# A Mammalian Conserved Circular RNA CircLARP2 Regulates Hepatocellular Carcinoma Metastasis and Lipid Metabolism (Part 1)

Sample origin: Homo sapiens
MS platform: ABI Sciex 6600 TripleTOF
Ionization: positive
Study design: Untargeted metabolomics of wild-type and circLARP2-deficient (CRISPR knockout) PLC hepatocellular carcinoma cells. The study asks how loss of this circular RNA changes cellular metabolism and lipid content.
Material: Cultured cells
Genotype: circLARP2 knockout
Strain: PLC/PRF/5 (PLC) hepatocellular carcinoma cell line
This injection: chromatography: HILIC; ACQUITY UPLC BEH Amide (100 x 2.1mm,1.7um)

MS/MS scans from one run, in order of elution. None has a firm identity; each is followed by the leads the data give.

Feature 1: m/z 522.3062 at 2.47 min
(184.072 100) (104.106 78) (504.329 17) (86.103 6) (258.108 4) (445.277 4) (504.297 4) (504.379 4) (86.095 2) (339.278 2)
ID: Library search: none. Tentative formulas, best first: C28H44NO8+ 0.54. If right, neutral C28H43NO8, [M+H]+. Fragments with one fitting formula: 104.106 C5H14NO+. Possible markers: 104.106 (choline).

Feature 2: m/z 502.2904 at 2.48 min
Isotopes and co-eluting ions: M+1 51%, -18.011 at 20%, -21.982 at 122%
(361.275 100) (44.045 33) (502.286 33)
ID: A weak lead: LPE 18:1, C23H46NO7P, [M+Na]+. Another ion of the same compound would help confirm this.

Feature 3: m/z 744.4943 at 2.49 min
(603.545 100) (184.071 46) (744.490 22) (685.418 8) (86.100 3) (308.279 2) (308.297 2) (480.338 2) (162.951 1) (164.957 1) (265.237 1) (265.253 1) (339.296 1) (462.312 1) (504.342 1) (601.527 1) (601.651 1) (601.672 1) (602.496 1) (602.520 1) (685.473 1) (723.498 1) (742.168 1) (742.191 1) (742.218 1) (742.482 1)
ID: A weak lead: PC 30:0, C38H76NO8P, [M+K]+. Another ion of the same compound would help confirm this. The spectrum may be mixed.
Peak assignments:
  m/z 744.490 precursor
  m/z 685.418 C35H67KO8P+ (loss of C3H9N)
  m/z 603.545 C36H76O4P+

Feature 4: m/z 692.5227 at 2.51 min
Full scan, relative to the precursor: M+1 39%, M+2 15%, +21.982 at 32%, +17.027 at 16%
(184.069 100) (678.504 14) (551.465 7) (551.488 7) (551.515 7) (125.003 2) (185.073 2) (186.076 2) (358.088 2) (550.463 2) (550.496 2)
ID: Composition C37H75NO8P+; not identified further. Some main peaks are unassigned, so the spectrum may be mixed.

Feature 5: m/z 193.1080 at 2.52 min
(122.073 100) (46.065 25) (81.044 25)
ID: Best ion formula, uncertain: C9H13N4O+. The spectrum may be mixed.
Peak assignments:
  m/z 81.044 C4H5N2+
  m/z 46.065 C2H8N+

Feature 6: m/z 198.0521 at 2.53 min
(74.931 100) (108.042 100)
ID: Composition C10H9NNaO2+; not identified further. Another ion of the same compound would help confirm this. The spectrum may be mixed.

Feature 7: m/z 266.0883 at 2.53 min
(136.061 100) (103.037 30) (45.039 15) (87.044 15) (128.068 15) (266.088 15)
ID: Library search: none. No confident formula. Fragments with one fitting formula: 103.037 C4H7O3+, 87.044 C4H7O2+.

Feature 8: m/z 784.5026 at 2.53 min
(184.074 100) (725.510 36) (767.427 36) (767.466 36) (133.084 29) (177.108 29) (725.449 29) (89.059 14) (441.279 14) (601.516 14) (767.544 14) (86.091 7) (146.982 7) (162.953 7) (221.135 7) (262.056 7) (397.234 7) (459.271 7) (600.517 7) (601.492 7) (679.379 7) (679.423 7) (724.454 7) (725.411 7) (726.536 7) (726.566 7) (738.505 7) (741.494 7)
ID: Best ion formula, uncertain: C42H75NO10P+. This scan alone may not settle the call.
Peak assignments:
  m/z 738.505 C41H73NO8P+ (loss of CH2O2)
  m/z 725.510 C41H74O8P+ (loss of CHNO2)
  m/z 724.454 C39H67NO9P+ (loss of C3H8O)
  m/z 601.516 C39H69O4+
  m/z 601.492 C35H70O5P+
  m/z 600.517 C35H70NO6+
  m/z 441.279 C24H42O5P+

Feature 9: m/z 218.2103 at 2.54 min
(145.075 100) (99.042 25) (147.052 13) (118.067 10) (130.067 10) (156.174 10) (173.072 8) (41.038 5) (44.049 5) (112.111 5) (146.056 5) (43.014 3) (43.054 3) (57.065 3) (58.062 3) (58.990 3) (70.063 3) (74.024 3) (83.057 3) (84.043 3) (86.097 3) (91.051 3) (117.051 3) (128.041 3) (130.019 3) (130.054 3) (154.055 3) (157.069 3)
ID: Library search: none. No confident formula. Fragments with one fitting formula: 156.174 C10H22N+, 44.049 C2H6N+. The spectrum may be mixed.

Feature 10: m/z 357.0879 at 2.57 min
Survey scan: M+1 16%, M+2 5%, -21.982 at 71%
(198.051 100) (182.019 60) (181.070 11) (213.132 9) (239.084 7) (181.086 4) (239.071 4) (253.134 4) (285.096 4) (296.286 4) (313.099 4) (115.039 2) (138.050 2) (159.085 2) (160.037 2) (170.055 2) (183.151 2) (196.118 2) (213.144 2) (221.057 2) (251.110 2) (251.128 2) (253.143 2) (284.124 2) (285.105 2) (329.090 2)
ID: Likely Penicillin G, CC1(C)SC2C(NC(=O)Cc3ccccc3)C(=O)N2C1C(=O)O or a close isomer (C16H18N2O4S, [M+Na]+). Class: Peptidomimetics.
Peak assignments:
  m/z 313.099 C15H18N2NaO2S+ (loss of CO2)
  m/z 253.134 C16H17N2O+
  m/z 198.051 C10H9NNaO2+
  m/z 181.086 C10H13O3+
Ranked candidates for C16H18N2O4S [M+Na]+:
  Penicillin G, CC1(C)SC2C(NC(=O)Cc3ccccc3)C(=O)N2C1C(=O)O, p=0.87
  none of these, p=0.13

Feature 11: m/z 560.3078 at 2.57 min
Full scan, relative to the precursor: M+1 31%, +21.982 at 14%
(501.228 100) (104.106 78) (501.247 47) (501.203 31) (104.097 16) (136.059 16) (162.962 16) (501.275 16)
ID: Composition C26H52KNO7P+; not identified further. This scan alone may not settle the call.

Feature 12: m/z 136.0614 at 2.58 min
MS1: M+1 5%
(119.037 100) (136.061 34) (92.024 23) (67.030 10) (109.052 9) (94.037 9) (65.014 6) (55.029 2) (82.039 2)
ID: Composition C5H6N5+; not identified further. This scan alone may not settle the call.

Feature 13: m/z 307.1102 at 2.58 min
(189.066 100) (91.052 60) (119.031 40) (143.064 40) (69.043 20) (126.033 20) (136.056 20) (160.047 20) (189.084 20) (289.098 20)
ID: Best ion formula, uncertain: C15H19N2O3S+.
Peak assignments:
  m/z 289.098 C15H17N2O2S+ (loss of H2O)
  m/z 189.066 C10H9N2O2+
  m/z 143.064 C6H11N2S+
Ranked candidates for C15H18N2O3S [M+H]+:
  CC1(C)SC(CNC(=O)Cc2ccccc2)=NC1C(=O)O (in silico), p=0.13
  none of these, p=0.87

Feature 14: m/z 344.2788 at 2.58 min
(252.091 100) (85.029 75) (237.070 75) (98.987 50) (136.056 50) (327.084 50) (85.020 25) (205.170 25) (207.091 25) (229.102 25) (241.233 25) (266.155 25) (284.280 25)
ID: Best ion formula, uncertain: C19H38NO4+. This scan alone may not settle the call. Some main peaks are unassigned, so the spectrum may be mixed. The spectrum may be mixed.

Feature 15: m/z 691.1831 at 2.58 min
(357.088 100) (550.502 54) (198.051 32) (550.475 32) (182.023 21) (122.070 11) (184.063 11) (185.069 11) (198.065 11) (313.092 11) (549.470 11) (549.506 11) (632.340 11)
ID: [2M+Na]+ of C16H18N2O4S; a weak lead is Penicillin G, CC1(C)SC2C(NC(=O)Cc3ccccc3)C(=O)N2C1C(=O)O or something close to it. Another ion of the same compound would help confirm this. The spectrum may be mixed.
Peak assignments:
  m/z 184.063 C5H14NO4S+

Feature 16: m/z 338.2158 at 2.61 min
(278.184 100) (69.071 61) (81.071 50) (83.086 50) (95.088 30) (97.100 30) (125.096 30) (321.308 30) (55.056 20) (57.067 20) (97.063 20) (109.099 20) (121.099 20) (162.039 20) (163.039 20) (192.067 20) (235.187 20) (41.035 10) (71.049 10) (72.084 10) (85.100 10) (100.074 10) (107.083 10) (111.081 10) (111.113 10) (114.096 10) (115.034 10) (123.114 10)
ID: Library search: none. No confident formula. Fragments with one fitting formula: 97.100 C7H13+, 85.100 C6H13+, 83.086 C6H11+, 81.071 C6H9+, 69.071 C5H9+. The spectrum may be mixed.

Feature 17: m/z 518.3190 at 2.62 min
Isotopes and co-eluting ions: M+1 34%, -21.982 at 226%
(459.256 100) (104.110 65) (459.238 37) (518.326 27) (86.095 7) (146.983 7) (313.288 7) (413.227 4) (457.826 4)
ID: Best ion formula, uncertain: C24H50NNaO7P+. This scan alone may not settle the call. Some main peaks are unassigned, so the spectrum may be mixed.

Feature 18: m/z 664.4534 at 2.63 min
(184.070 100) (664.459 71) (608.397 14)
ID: Composition C34H67NO9P+; not identified further. This scan alone may not settle the call.

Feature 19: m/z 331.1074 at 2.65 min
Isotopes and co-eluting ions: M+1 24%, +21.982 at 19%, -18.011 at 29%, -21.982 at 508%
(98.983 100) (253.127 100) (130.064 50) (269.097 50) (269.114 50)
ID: Likely benzylpenilloic acid, CC1(C)SC(CNC(=O)Cc2ccccc2)NC1C(=O)O (C15H20N2O3S, [M+Na]+). Class: Carboxylic acids and derivatives. Another ion of the same compound would help confirm this.
Peak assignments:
  m/z 269.114 C15H18NaO3+ (loss of H2N2S)
